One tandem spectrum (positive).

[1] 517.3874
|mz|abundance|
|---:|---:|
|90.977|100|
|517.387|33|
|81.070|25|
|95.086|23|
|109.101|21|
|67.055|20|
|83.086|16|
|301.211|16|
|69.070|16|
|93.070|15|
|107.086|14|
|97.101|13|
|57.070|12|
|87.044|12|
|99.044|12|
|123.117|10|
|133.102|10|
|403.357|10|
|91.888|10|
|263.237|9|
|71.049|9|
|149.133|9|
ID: Tentative composition C32H53O5+. A better scan would help confirm this. RT = 6.9 min.
Peak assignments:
- 57.070 C4H9+
- 67.055 C5H7+
- 69.070 C5H9+
- 71.049 C4H7O+
- 81.070 C6H9+
- 83.086 C6H11+
- 87.044 C4H7O2+
- 93.070 C7H9+
- 95.086 C7H11+
- 97.101 C7H13+
- 99.044 C5H7O2+
- 107.086 C8H11+
- 109.101 C8H13+
- 123.117 C9H15+
- 133.102 C10H13+
- 149.133 C11H17+
- 263.237 C18H31O+
- 403.357 C27H47O2+
- 517.387 C32H53O5+ precursor

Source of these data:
Organism or sample type: Homo sapiens
Instrument: Q Exactive
Study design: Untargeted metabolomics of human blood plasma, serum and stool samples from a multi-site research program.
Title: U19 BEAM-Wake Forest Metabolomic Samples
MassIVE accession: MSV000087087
